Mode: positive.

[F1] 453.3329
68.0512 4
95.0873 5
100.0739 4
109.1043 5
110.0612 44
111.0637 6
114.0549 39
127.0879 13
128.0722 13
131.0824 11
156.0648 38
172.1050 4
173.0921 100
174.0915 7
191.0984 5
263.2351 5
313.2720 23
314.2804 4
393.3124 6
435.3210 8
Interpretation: Ion formula probably C25H45N2O5+. Confidence 0.77. tR 428 s.

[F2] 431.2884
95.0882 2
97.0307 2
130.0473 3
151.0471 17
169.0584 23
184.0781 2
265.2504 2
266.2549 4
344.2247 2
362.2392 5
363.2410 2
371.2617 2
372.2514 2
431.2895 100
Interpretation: Ion formula probably C23H40N2NaO4+. tR 443 s.

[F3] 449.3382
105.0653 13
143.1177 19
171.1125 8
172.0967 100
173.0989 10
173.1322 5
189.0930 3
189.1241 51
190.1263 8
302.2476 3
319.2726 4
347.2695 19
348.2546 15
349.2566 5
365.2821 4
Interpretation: C26H45N2O4+; most likely C26H44N2O4 as [M+H]+. No structure assigned. Confidence 0.76. tR 462 s.

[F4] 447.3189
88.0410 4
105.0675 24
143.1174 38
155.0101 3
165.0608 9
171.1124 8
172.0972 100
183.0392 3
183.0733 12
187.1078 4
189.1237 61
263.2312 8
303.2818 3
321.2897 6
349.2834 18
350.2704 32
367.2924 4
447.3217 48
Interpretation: A weak lead: FA 19:1 amide of glutamine, C24H44N2O4, [M+Na]+. Another ion of the same compound would help confirm this. Confidence 0.50. tR 484 s.

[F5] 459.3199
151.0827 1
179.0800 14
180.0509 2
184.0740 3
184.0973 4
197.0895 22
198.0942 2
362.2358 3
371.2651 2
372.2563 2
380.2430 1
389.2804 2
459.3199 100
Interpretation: The ion is C25H44N2NaO4+. Another ion of the same compound would help confirm this. tR 471 s.

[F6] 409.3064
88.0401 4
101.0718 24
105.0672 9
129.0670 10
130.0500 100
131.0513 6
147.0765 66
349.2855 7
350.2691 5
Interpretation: A weak lead: FA 18:2 amide of glutamine, C23H40N2O4, [M+H]+. Confidence 0.51. tR 442 s.

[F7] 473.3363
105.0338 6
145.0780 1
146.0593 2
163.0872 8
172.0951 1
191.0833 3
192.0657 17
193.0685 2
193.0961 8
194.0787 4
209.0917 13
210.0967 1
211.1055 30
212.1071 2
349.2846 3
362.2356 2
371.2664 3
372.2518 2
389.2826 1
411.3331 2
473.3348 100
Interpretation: C26H46N2NaO4+; most likely C26H46N2O4 as [M+Na]+. No structure assigned. Another ion of the same compound would help confirm this. Confidence 0.88. tR 485 s.

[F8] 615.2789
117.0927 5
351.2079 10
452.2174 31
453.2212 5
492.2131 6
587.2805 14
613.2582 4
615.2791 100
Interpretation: Ion formula probably C32H40N4NaO7+. Confidence 0.60. tR 369 s.

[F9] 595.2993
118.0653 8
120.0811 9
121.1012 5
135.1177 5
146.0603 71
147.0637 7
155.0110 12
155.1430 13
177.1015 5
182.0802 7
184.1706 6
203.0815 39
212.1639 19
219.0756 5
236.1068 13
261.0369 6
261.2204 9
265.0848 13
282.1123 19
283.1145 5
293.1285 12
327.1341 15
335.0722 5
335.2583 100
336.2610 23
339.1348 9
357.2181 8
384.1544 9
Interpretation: Small ions: 135.1177 C10H15+, 120.0811 C8H10N+, 118.0653 C8H8N+. No formula scored well. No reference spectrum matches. tR 380 s.

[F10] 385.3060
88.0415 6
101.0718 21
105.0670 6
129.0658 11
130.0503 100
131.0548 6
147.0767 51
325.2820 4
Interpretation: Likely Gln-C16:0, CCCCCCCCCCCCCCCC(=O)NC(CCC(N)=O)C(=O)O or a close isomer (C21H40N2O4, [M+H]+). Confidence 0.84. tR 457 s.
Possible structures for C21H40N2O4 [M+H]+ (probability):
- Gln-C16:0, CCCCCCCCCCCCCCCC(=O)NC(CCC(N)=O)C(=O)O: 84%
- not listed: 16%

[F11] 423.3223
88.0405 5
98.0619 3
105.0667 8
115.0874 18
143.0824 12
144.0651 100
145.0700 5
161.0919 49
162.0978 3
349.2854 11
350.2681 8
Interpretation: Ion formula probably C24H43N2O4+. Another ion of the same compound would help confirm this. tR 458 s.

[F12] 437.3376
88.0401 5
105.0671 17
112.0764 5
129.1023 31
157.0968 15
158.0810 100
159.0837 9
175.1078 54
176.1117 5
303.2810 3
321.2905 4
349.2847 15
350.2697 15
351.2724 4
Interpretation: A weak lead: FA 18:2 amide of theanine, C25H44N2O4, [M+H]+. Confidence 0.52. tR 472 s.

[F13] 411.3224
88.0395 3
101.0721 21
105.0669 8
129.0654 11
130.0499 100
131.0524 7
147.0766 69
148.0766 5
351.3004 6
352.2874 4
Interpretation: A weak lead: FA 18:1 amide of glutamine, C23H42N2O4, [M+H]+. Confidence 0.61. tR 469 s.

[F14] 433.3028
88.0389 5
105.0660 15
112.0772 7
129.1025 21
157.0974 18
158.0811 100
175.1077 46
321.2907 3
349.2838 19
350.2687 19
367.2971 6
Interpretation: A weak lead: FA 18:1 amide of glutamine, C23H42N2O4, [M+Na]+. Another ion of the same compound would help confirm this. Confidence 0.53. tR 471 s.

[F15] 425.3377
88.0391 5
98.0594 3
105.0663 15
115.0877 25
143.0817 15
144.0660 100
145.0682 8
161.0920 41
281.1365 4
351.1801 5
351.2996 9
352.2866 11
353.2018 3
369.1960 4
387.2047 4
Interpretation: A weak lead: FA 19:1 amide of glutamine, C24H44N2O4, [M+H]+. Confidence 0.51. tR 483 s.

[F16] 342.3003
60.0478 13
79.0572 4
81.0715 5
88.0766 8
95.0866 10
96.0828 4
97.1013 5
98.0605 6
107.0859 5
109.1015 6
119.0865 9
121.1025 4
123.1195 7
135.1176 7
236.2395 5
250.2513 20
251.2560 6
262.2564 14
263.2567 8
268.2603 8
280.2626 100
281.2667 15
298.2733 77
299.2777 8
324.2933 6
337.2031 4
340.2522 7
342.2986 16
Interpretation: The ion is C20H40NO3+. This scan alone may not settle the call. tR 404 s.

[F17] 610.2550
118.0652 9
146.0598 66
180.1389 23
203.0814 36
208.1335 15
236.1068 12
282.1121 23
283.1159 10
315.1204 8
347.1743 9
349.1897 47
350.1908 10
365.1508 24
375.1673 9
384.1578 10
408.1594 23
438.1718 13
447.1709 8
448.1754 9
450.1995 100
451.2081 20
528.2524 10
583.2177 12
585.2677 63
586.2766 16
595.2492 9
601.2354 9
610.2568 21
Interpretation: Small ions: 118.0652 C8H8N+. No formula scored well. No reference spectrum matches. tR 350 s.

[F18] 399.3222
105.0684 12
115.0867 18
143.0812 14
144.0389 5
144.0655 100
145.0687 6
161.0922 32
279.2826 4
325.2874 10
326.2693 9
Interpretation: C22H43N2O4+; most likely C22H42N2O4 as [M+H]+. No structure assigned. Confidence 0.73. tR 473 s.
Possible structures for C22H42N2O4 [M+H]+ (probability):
- 2-(hexadecanoylamino)-5-(methylamino)-5-oxopentanoic acid, CCCCCCCCCCCCCCCC(=O)NC(CCC(=O)NC)C(=O)O: 7%
- methyl (2S)-5-amino-2-(hexadecanoylamino)-5-oxopentanoate, CCCCCCCCCCCCCCCC(=O)NC(CCC(N)=O)C(=O)OC: 7%
- not listed: 86%

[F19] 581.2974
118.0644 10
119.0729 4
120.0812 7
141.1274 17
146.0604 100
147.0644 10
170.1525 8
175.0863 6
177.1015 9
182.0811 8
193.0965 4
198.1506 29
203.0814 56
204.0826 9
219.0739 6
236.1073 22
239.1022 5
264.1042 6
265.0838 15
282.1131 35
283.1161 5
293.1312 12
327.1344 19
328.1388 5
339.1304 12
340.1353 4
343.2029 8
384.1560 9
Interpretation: Ion formula probably C31H41N4O7+. Confidence 0.74. tR 362 s.

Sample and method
Source given for the study: food metagenome
Acquired on: maXis
Run details: extract: ethanol-water (19:1); food category: food_source_plant; method: C18 reverse phase UHPLC, ESI positive, Bruker maXis impact HD; setting: solid material, frozen; material: Lentils_dry_cooked_NS_as_to_fat_added_in_cooking
Title: GFOP - Food - Beverage - Data set 1
